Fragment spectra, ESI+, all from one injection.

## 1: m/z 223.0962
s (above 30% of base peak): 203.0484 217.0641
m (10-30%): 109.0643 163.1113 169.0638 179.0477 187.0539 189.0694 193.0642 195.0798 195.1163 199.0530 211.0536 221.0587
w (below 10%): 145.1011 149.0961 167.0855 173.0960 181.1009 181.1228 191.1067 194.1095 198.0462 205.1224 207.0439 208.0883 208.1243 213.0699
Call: Ion formula C12H15O4+; adduct and structure open. This scan alone may not settle the call. Observed at 466 s.

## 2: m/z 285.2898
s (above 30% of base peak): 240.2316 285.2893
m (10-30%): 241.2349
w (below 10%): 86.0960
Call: Ion C17H37N2O+, likely [M+H]+ of C17H36N2O; structure open. Observed at 473 s.
Structure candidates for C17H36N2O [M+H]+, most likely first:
- N-[3-(Dimethylamino)propyl]dodecanamide, CCCCCCCCCCCC(=O)NCCCN(C)C, p=0.40
- N-[2-(dimethylamino)ethyl]tridecanamide, CCCCCCCCCCCCC(=O)NCCN(C)C, p=0.06
- N-[3-(ethylamino)propyl]dodecanamide, CCCCCCCCCCCC(=O)NCCCNCC, p=0.05
- other, p=0.49
Peak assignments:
- 240.2316 C15H30NO+ (C2H7N lost)
- 285.2893 C17H37N2O+ precursor

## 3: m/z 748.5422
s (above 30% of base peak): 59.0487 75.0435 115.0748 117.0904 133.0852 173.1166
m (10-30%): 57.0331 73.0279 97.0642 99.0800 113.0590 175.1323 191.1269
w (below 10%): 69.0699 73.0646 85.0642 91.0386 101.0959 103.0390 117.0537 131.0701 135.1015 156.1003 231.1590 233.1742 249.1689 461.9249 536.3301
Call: Ion C36H78NO14+, likely [M+NH4]+ of C36H74O14; structure open. Observed at 483 s.
Peak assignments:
- 57.0331 C3H5O+
- 59.0487 C3H7O+
- 69.0699 C5H9+
- 73.0279 C3H5O2+
- 75.0435 C3H7O2+
- 85.0642 C5H9O+
- 91.0386 C3H7O3+
- 97.0642 C6H9O+
- 99.0800 C6H11O+
- 101.0959 C6H13O+
- 103.0390 C4H7O3+
- 113.0590 C6H9O2+
- 115.0748 C6H11O2+
- 117.0537 C5H9O3+
- 117.0904 C6H13O2+
- 131.0701 C6H11O3+
- 133.0852 C6H13O3+
- 135.1015 C6H15O3+
- 156.1003 C8H14NO2+
- 173.1166 C9H17O3+
- 175.1323 C9H19O3+
- 191.1269 C9H19O4+
- 231.1590 C12H23O4+
- 249.1689 C12H25O5+

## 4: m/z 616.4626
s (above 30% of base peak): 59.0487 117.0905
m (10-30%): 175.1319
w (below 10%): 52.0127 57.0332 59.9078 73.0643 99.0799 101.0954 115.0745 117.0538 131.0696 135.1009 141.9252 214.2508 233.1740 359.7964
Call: Likely PPG (10), CC(O)COC(C)COC(C)COC(C)COC(C)COC(C)COC(C)COC(C)COC(C)COC(C)CO (C30H62O11, [M+NH4]+). Likely class: Organooxygen compounds. Observed at 498 s.
Structure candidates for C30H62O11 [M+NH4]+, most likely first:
- PPG (10), CC(O)COC(C)COC(C)COC(C)COC(C)COC(C)COC(C)COC(C)COC(C)COC(C)CO, p=0.80
- CC(O)COC(C)COC(C)COC(C)COC(C)COCC(C)OCC(C)OCC(C)OCC(C)OCC(C)O, p=0.06
- other, p=0.14
Peak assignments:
- 59.0487 C3H7O+
- 99.0799 C6H11O+
- 101.0954 C6H13O+
- 115.0745 C6H11O2+
- 117.0538 C5H9O3+
- 117.0905 C6H13O2+
- 131.0696 C6H11O3+
- 135.1009 C6H15O3+
- 175.1319 C9H19O3+
- 233.1740 C12H25O4+

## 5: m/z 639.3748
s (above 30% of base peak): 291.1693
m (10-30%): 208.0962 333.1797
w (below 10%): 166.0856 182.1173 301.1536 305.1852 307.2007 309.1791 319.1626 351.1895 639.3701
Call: Candidate ion formulas, none certain: C35H51N4O7+ (score 0.22, explains 100%). Observed at 501 s.

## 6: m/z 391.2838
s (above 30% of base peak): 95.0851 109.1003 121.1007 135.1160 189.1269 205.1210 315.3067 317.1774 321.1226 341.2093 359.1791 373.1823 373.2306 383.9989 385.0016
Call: Tentative composition C24H39O4+. Observed at 505 s.

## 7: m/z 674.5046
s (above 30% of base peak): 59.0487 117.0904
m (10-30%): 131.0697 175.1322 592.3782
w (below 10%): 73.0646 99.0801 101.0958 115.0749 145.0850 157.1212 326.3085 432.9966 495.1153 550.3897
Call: Likely PPG (11), CC(O)COC(C)COC(C)COC(C)COC(C)COC(C)COC(C)COC(C)COC(C)COC(C)COC(C)CO (C33H68O12, [M+NH4]+). Likely class: Organooxygen compounds. Observed at 521 s.
Structure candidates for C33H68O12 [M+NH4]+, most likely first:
- PPG (11), CC(O)COC(C)COC(C)COC(C)COC(C)COC(C)COC(C)COC(C)COC(C)COC(C)COC(C)CO, p=0.90
- other, p=0.10
Peak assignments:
- 59.0487 C3H7O+
- 73.0646 C4H9O+
- 99.0801 C6H11O+
- 101.0958 C6H13O+
- 115.0749 C6H11O2+
- 117.0904 C6H13O2+
- 131.0697 C6H11O3+
- 145.0850 C7H13O3+
- 157.1212 C9H17O2+
- 175.1322 C9H19O3+

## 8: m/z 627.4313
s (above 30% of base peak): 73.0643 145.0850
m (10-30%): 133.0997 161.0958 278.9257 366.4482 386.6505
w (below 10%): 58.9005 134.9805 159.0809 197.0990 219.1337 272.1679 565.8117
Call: Tentative composition C31H63O12+. This ion alone may not settle the call. Observed at 547 s.
Peak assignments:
- 73.0643 C4H9O+
- 133.0997 C10H13+
- 145.0850 C7H13O3+
- 161.0958 C11H13O+

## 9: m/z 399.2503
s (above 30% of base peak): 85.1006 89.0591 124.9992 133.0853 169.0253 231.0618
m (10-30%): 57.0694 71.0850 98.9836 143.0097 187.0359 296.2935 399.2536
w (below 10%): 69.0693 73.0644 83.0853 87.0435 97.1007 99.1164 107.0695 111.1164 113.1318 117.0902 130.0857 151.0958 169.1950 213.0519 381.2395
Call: [M+H]+ of C18H39O7P; a weak lead is 2-[2-(2-dodecoxyethoxy)ethoxy]ethyl dihydrogen phosphate, CCCCCCCCCCCCOCCOCCOCCOP(=O)(O)O or something close to it. Likely class: Organic phosphoric acids and derivatives. Observed at 553 s.
Structure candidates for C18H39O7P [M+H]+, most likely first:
- 2-[2-(2-dodecoxyethoxy)ethoxy]ethyl dihydrogen phosphate, CCCCCCCCCCCCOCCOCCOCCOP(=O)(O)O, p=0.39
- other, p=0.61
Peak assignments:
- 57.0694 C4H9+
- 69.0693 C5H9+
- 71.0850 C5H11+
- 73.0644 C4H9O+
- 85.1006 C6H13+
- 89.0591 C4H9O2+
- 97.1007 C7H13+
- 98.9836 H4O4P+
- 107.0695 C4H11O3+
- 117.0902 C6H13O2+
- 124.9992 C2H6O4P+
- 133.0853 C6H13O3+
- 143.0097 C2H8O5P+
- 169.0253 C4H10O5P+
- 187.0359 C4H12O6P+
- 213.0519 C6H14O6P+ (C12H26O lost)
- 231.0618 C6H16O7P+ (C12H24 lost)
- 399.2536 C18H40O7P+ precursor

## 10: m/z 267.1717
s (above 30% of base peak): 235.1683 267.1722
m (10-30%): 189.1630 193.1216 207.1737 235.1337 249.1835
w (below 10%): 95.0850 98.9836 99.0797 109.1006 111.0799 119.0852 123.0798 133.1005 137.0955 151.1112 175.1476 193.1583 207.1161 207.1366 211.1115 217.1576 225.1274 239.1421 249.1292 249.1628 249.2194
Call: Ion formula C12H28O4P+; adduct and structure open. This scan alone may not settle the call. Observed at 554 s.

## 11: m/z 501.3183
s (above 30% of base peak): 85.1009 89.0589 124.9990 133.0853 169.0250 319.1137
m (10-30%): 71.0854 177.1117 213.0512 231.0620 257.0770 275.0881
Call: [M+H]+ of C23H49O9P; a weak lead is CCCCCCCCCCCCCOCCOCCOCCOCCOCCOP(=O)(O)O or something close to it. Likely class: Organic phosphoric acids and derivatives. Observed at 556 s.
Structure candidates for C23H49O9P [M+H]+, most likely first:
- CCCCCCCCCCCCCOCCOCCOCCOCCOCCOP(=O)(O)O, p=0.21
- other, p=0.79
Peak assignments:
- 71.0854 C5H11+
- 85.1009 C6H13+
- 89.0589 C4H9O2+
- 124.9990 C2H6O4P+
- 133.0853 C6H13O3+
- 169.0250 C4H10O5P+
- 177.1117 C8H17O4+
- 213.0512 C6H14O6P+
- 231.0620 C6H16O7P+
- 257.0770 C8H18O7P+
- 275.0881 C8H20O8P+
- 319.1137 C10H24O9P+ (C13H26 lost)

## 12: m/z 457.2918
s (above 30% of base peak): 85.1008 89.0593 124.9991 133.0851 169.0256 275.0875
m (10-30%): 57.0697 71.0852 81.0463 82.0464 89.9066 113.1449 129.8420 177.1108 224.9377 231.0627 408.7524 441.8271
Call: [M+H]+ of C21H45O8P; a weak lead is CCCCCCCCCCCCCOCCOCCOCCOCCOP(=O)(O)O or something close to it. Likely class: Organic phosphoric acids and derivatives. Observed at 556 s.
Structure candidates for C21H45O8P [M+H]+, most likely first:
- CCCCCCCCCCCCCOCCOCCOCCOCCOP(=O)(O)O, p=0.32
- CC(C)CCCCCCCCCCOCCOCCOCCOCCOP(=O)(O)O (in silico), p=0.03
- other, p=0.65
Peak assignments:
- 57.0697 C4H9+
- 71.0852 C5H11+
- 85.1008 C6H13+
- 89.0593 C4H9O2+
- 124.9991 C2H6O4P+
- 133.0851 C6H13O3+
- 169.0256 C4H10O5P+
- 177.1108 C8H17O4+
- 231.0627 C6H16O7P+
- 275.0875 C8H20O8P+ (C13H26 lost)

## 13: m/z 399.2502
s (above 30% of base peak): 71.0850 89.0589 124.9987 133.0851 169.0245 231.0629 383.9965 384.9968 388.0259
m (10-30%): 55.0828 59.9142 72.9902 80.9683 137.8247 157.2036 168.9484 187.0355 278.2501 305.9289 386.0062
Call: Tentative composition C18H40O7P+. Observed at 556 s.

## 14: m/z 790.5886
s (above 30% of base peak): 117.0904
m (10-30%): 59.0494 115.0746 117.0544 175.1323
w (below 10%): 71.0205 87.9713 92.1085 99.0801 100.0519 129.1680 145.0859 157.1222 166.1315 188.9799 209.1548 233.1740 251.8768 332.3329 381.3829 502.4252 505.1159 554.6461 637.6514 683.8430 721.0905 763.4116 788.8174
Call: Tentatively CC(O)COC(C)COC(C)COC(C)COC(C)COC(C)COC(C)COC(C)COC(C)COC(C)COC(C)COC(C)COC(C)CO (C39H80O14, [M+NH4]+). Likely class: Organooxygen compounds. Observed at 561 s.
Structure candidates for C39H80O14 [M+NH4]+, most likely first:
- CC(O)COC(C)COC(C)COC(C)COC(C)COC(C)COC(C)COC(C)COC(C)COC(C)COC(C)COC(C)COC(C)CO, p=0.69
- other, p=0.31
Peak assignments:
- 59.0494 C3H7O+
- 99.0801 C6H11O+
- 115.0746 C6H11O2+
- 117.0544 C5H9O3+
- 117.0904 C6H13O2+
- 157.1222 C9H17O2+
- 175.1323 C9H19O3+
- 233.1740 C12H25O4+

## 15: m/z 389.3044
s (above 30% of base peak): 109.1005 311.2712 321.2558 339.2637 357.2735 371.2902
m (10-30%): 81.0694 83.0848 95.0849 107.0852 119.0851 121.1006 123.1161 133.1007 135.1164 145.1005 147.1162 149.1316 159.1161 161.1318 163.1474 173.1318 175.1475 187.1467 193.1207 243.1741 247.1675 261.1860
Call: Ion formula C25H41O3+; adduct and structure open. Likely class: Steroids and steroid derivatives. Observed at 591 s.
Peak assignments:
- 81.0694 C6H9+
- 83.0848 C6H11+
- 95.0849 C7H11+
- 107.0852 C8H11+
- 109.1005 C8H13+
- 119.0851 C9H11+
- 121.1006 C9H13+
- 123.1161 C9H15+
- 133.1007 C10H13+
- 135.1164 C10H15+
- 145.1005 C11H13+
- 147.1162 C11H15+
- 149.1316 C11H17+
- 159.1161 C12H15+
- 161.1318 C12H17+
- 163.1474 C12H19+
- 173.1318 C13H17+
- 175.1475 C13H19+
- 187.1467 C14H19+
- 193.1207 C12H17O2+ (C13H24O lost)
- 243.1741 C17H23O+ (C8H18O2 lost)
- 247.1675 C16H23O2+ (C9H18O lost)
- 311.2712 C23H35+ (C2H6O3 lost)
- 321.2558 C24H33+ (CH8O3 lost)

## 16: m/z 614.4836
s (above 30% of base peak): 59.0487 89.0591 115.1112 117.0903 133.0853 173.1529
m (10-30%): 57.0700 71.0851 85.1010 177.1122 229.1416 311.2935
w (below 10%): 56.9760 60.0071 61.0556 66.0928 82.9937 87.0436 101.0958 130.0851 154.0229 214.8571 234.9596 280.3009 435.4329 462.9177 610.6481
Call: [M+NH4]+ of C31H64O10; a weak lead is CCCCCCCCCCCCCOCCOCCOCCOCCOCCOCCOCCOCCOCCO or something close to it. Likely class: Organooxygen compounds. Observed at 602 s.
Structure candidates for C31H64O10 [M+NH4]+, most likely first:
- CCCCCCCCCCOCC(C)OCC(C)OCC(C)OCCOCCOCCOCCOCCOCCO, p=0.06
- CCCCCCCCCCCCCOCCOCCOCCOCCOCCOCCOCCOCCOCCO, p=0.05
- other, p=0.89
Peak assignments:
- 57.0700 C4H9+
- 59.0487 C3H7O+
- 71.0851 C5H11+
- 85.1010 C6H13+
- 87.0436 C4H7O2+
- 89.0591 C4H9O2+
- 101.0958 C6H13O+
- 115.1112 C7H15O+
- 117.0903 C6H13O2+
- 133.0853 C6H13O3+
- 173.1529 C10H21O2+
- 177.1122 C8H17O4+
- 229.1416 C12H21O4+
- 311.2935 C20H39O2+

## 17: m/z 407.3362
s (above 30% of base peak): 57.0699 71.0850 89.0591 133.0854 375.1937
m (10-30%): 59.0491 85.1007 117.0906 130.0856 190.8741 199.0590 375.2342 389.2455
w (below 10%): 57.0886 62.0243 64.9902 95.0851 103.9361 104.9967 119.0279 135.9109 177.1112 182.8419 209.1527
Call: [M+H]+ of C22H46O6; a weak lead is Laureth-5, CCCCCCCCCCCCOCCOCCOCCOCCOCCO or something close to it. Likely class: Organooxygen compounds. Observed at 605 s.
Structure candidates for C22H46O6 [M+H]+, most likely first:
- Laureth-5, CCCCCCCCCCCCOCCOCCOCCOCCOCCO, p=0.36
- CCCC(C)CCCCCCCOCCOCCOCCOCCOCCO, p=0.04
- CCCCCCCCCCC(C)OCCOCCOCCOCCOCCO, p=0.04
- CCCCCCCCOCCOCCOCCOCCOCCOCCCC, p=0.03
- other, p=0.53
Peak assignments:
- 57.0699 C4H9+
- 59.0491 C3H7O+
- 71.0850 C5H11+
- 85.1007 C6H13+
- 95.0851 C7H11+
- 117.0906 C6H13O2+
- 209.1527 C13H21O2+ (C9H26O4 lost)

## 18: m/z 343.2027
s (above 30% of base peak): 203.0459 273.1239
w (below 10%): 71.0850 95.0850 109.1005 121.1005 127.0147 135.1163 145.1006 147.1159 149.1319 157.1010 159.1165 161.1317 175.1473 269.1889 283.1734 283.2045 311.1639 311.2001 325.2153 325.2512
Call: Ion C18H32O4P+, likely [M+H]+ of C18H31O4P; structure open. Likely class: Organic phosphoric acids and derivatives. Observed at 605 s.
Structure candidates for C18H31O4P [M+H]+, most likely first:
- CCC(C)(C)c1ccc(OP(=O)(OC)OC)c(C(C)(C)CC)c1 (in silico), p=0.20
- other, p=0.80
Peak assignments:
- 71.0850 C5H11+
- 203.0459 C8H12O4P+ (C10H20 lost)
- 273.1239 C13H22O4P+ (C5H10 lost)

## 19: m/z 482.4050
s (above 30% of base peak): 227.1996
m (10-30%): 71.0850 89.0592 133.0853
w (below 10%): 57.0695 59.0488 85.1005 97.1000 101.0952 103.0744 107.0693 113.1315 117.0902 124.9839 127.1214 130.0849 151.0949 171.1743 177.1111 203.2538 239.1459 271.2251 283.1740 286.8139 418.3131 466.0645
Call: Ion C25H56NO7+, likely [M+NH4]+ of C25H52O7; structure open. Likely class: Organooxygen compounds. Observed at 619 s.
Structure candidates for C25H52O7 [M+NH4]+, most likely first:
- CCCCCCCCCCCCCOCCOCCOCCOCCOCCOCCO, p=0.48
- CC(C)CCCCCCCCCCOCCOCCOCCOCCOCCOCCO, p=0.07
- other, p=0.45
Peak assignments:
- 57.0695 C4H9+
- 59.0488 C3H7O+
- 71.0850 C5H11+
- 117.0902 C6H13O2+
- 227.1996 C14H27O2+
- 283.1740 C12H27O7+ (C13H29N lost)

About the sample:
Source given for the study: environmental samples
Mass spectrometer: LTQ Orbitrap Elite
Method: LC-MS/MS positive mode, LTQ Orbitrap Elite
Setting: surf zone
Material: seawater or river water
Latitude and longitude as deposited: 32.54 N, 117.13 W
Site: Border Field
Extract: PPL solid-phase extraction
Dataset: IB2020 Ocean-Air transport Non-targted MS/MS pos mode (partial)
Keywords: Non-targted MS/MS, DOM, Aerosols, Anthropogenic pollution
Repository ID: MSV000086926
